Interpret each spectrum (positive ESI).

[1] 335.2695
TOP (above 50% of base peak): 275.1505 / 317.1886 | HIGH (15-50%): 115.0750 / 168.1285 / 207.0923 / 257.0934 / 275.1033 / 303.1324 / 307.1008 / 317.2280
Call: Best ion formula, uncertain: C20H35N2O2+. RT 5.6 min.

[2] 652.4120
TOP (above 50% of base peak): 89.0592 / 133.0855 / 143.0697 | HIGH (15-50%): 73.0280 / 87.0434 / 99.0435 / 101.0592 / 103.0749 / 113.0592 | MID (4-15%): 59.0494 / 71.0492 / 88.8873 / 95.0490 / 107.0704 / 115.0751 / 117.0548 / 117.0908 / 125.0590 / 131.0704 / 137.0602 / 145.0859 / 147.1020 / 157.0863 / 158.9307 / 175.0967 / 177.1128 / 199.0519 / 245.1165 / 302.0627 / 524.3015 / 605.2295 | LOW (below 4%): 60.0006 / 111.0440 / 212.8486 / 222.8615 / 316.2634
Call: [M+NH4]+ of C28H58O15; a weak lead is HO-PEG14-OH, OCCOCCOCCOCCOCCOCCOCCOCCOCCOCCOCCOCCOCCOCCO or something close to it. Estimated probability 0.51. RT 5.6 min.
Assigned peaks: 245.1165 = C15H17O3+; 175.0967 = C8H15O4+; 145.0859 = C7H13O3+; 143.0697 = C7H11O3+; 131.0704 = C6H11O3+; 125.0590 = C7H9O2+; 117.0908 = C6H13O2+; 117.0548 = C5H9O3+; 115.0751 = C6H11O2+; 113.0592 = C6H9O2+; 107.0704 = C4H11O3+; 103.0749 = C5H11O2+; 101.0592 = C5H9O2+; 99.0435 = C5H7O2+; 95.0490 = C6H7O+; 89.0592 = C4H9O2+; 87.0434 = C4H7O2+; 73.0280 = C3H5O2+; 71.0492 = C4H7O+; 59.0494 = C3H7O+

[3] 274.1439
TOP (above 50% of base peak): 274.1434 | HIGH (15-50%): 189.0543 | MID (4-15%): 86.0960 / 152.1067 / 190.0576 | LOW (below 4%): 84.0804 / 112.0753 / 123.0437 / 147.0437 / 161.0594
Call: [M+H]+ of C16H19NO3; best candidate, uncertain: O=C(C=CC=Cc1ccc(O)c(O)c1)N1CCCCC1. Estimated probability 0.66. RT 6.0 min.
Assigned peaks: 274.1434 = precursor; 189.0543 = C11H9O3+ loss of C5H11N; 161.0594 = C10H9O2+; 152.1067 = C9H14NO+; 123.0437 = C7H7O2+; 112.0753 = C6H10NO+; 86.0960 = C5H12N+
Chance of each structure for C16H19NO3 [M+H]+: O=C(C=CC=Cc1ccc(O)c(O)c1)N1CCCCC1 66%; other 34%

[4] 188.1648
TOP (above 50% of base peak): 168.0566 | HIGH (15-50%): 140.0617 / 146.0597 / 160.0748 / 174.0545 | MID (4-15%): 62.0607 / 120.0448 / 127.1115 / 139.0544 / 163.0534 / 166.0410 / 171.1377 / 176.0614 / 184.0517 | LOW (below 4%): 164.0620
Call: Best ion formula, uncertain: C10H22NO2+. The call may need more than this one scan. RT 5.7 min.

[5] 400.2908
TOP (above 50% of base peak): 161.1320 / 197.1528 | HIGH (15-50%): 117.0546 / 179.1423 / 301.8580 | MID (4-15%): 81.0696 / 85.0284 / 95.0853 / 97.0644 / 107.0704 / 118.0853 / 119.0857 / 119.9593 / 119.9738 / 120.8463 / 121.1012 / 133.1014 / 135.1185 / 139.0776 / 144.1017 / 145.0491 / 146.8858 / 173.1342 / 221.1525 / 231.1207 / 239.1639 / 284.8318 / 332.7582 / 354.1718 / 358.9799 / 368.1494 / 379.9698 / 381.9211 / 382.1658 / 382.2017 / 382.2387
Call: [M+NH4]+ of C18H38O8; best candidate, uncertain: CCCCOCCOCCOCCOCCOCCOCCOCCO. This scan alone may not settle the call. Estimated probability 0.67. RT 5.7 min.
Assigned peaks: 197.1528 = C12H21O2+; 179.1423 = C12H19O+; 161.1320 = C12H17+; 145.0491 = C6H9O4+; 121.1012 = C9H13+; 119.0857 = C9H11+; 117.0546 = C5H9O3+; 107.0704 = C4H11O3+; 97.0644 = C6H9O+; 95.0853 = C7H11+; 85.0284 = C4H5O2+; 81.0696 = C6H9+
Chance of each structure for C18H38O8 [M+NH4]+: CCCCOCCOCCOCCOCCOCCOCCOCCO 67%; other 33%

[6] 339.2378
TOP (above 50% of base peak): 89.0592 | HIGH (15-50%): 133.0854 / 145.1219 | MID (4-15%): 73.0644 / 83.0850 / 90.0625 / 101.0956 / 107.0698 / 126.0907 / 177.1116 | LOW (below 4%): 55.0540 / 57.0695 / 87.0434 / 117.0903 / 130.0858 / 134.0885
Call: [M+H]+ of C16H34O7; best candidate, uncertain: CCCCOCCOCCOCCOCCOCCOCCO. Likely class: Organooxygen compounds. Estimated probability 0.65. RT 5.5 min.
Assigned peaks: 177.1116 = C8H17O4+; 145.1219 = C8H17O2+; 107.0698 = C4H11O3+; 101.0956 = C6H13O+; 89.0592 = C4H9O2+; 83.0850 = C6H11+; 73.0644 = C4H9O+
Chance of each structure for C16H34O7 [M+H]+: CCCCOCCOCCOCCOCCOCCOCCO 65%; CCC(C)C(O)COCCOCCOCCOCCOCCO 4%; other 31%

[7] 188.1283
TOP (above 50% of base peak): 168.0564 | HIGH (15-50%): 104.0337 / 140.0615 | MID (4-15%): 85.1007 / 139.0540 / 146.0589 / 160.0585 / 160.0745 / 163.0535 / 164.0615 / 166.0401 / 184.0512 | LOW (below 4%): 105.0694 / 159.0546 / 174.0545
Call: Likely formula C9H17NO3 ([M+H]+, ion C9H18NO3+). RT 6.0 min.

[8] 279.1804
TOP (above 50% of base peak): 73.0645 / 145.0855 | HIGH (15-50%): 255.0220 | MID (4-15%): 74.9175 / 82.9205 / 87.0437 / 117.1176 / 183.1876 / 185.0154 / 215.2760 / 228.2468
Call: Likely formula C13H26O6 ([M+H]+, ion C13H27O6+). This scan alone may not settle the call. Estimated probability 0.80. RT 5.3 min.
Assigned peaks: 145.0855 = C7H13O3+; 87.0437 = C4H7O2+; 73.0645 = C4H9O+

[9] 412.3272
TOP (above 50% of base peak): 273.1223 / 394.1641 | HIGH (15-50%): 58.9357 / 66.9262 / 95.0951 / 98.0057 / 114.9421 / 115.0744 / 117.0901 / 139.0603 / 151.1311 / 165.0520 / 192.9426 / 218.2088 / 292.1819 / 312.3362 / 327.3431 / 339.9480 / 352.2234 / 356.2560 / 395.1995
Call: The ion is C20H46NO7+. This scan alone may not settle the call. RT 5.8 min.

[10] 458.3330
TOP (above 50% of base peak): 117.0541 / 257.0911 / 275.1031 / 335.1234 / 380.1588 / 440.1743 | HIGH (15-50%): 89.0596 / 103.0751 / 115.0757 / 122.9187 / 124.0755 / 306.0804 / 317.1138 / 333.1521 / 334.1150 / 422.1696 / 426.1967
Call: Best ion formula, uncertain: C21H48NO9+. This scan alone may not settle the call. RT 5.4 min.

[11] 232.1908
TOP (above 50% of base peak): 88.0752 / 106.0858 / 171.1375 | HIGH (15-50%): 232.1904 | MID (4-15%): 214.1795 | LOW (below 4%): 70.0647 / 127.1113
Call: Likely N,N-bis(2-hydroxyethyl)octanamide, CCCCCCCC(=O)N(CCO)CCO (C12H25NO3, [M+H]+). Estimated probability 0.78. RT 5.7 min.
Assigned peaks: 232.1904 = precursor; 214.1795 = C12H24NO2+ loss of H2O; 171.1375 = C10H19O2+ loss of C2H7NO; 106.0858 = C4H12NO2+ from *N(CCO)CCO; 88.0752 = C4H10NO+
Chance of each structure for C12H25NO3 [M+H]+: N,N-bis(2-hydroxyethyl)octanamide, CCCCCCCC(=O)N(CCO)CCO 78%; other 22%

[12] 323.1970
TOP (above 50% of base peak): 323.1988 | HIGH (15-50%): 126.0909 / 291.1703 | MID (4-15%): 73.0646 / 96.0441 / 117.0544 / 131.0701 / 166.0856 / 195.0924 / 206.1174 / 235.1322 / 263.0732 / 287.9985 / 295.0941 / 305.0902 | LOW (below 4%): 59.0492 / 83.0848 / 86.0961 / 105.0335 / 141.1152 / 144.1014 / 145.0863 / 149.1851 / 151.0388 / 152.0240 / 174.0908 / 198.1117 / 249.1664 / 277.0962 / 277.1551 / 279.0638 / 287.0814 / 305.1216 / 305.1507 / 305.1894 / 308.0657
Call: Neutral losses: CH4O to 291.1703. Low-mass fragments fit 166.0856 C9H12NO2+, 144.1014 C7H14NO2+, 131.0701 C6H11O3+, 126.0909 C7H12NO+, 117.0544 C5H9O3+, 96.0441 C5H6NO+, 86.0961 C5H12N+, 83.0848 C6H11+, 73.0646 C4H9O+, 59.0492 C3H7O+. No formula scored well. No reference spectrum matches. RT 5.5 min.

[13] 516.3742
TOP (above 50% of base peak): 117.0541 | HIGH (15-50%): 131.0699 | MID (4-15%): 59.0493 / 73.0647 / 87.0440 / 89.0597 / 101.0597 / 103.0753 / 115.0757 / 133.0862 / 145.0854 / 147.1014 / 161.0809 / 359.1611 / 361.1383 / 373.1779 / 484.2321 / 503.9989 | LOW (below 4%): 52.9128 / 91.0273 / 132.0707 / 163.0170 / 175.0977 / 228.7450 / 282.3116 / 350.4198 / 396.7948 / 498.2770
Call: Likely formula C24H50O10 ([M+NH4]+, ion C24H54NO10+). Estimated probability 0.84. RT 6.0 min.
Assigned peaks: 161.0809 = C7H13O4+; 147.1014 = C7H15O3+; 145.0854 = C7H13O3+; 131.0699 = C6H11O3+; 117.0541 = C5H9O3+; 115.0757 = C6H11O2+; 103.0753 = C5H11O2+; 101.0597 = C5H9O2+; 89.0597 = C4H9O2+; 87.0440 = C4H7O2+; 73.0647 = C4H9O+; 59.0493 = C3H7O+

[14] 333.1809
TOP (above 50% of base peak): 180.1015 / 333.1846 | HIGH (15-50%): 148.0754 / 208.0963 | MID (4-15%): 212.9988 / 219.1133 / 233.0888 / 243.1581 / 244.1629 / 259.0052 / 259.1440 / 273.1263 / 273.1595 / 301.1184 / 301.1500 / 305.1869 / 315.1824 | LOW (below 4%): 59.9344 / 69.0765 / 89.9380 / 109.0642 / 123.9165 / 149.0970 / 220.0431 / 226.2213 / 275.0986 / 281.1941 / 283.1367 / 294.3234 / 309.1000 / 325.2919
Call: Likely formula C18H24N2O4 ([M+H]+, ion C18H25N2O4+). This scan alone may not settle the call. Estimated probability 0.89. RT 6.0 min.
Assigned peaks: 273.1595 = C16H21N2O2+ loss of C2H4O2; 259.1440 = C15H19N2O2+ loss of C3H6O2; 208.0963 = C11H14NO3+; 180.1015 = C10H14NO2+; 148.0754 = C9H10NO+; 109.0642 = C7H9O+

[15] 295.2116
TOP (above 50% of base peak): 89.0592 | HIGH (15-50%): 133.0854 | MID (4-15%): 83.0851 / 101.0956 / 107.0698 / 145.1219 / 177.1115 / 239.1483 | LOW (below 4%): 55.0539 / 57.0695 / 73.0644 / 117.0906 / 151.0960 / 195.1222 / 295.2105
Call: Likely 2-[2-[2-[2-(2-butoxyethoxy)ethoxy]ethoxy]ethoxy]ethanol, CCCCOCCOCCOCCOCCOCCO (C14H30O6, [M+H]+). Estimated probability 0.70. RT 5.3 min.
Assigned peaks: 295.2105 = precursor; 239.1483 = C10H23O6+ from *OCCOCCOCCOCCOCCO; 177.1115 = C8H17O4+ from *CCOCCOCCOCCO; 145.1219 = C8H17O2+ from *CCOCCOCCCC; 107.0698 = C4H11O3+ from *OCCOCCO; 101.0956 = C6H13O+ from *CCOCCCC; 89.0592 = C4H9O2+ from *CCOCCO; 83.0851 = C6H11+
Chance of each structure for C14H30O6 [M+H]+: 2-[2-[2-[2-(2-butoxyethoxy)ethoxy]ethoxy]ethoxy]ethanol, CCCCOCCOCCOCCOCCOCCO 70%; other 30%

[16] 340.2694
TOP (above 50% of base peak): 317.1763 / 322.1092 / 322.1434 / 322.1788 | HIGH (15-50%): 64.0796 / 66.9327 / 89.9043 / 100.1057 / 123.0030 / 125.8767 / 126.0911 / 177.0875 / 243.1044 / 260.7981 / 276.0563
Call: The ion is C16H38NO6+. This scan alone may not settle the call. RT 5.3 min.

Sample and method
Source given for the study: environmental samples
Instrument: LTQ Orbitrap Elite
Study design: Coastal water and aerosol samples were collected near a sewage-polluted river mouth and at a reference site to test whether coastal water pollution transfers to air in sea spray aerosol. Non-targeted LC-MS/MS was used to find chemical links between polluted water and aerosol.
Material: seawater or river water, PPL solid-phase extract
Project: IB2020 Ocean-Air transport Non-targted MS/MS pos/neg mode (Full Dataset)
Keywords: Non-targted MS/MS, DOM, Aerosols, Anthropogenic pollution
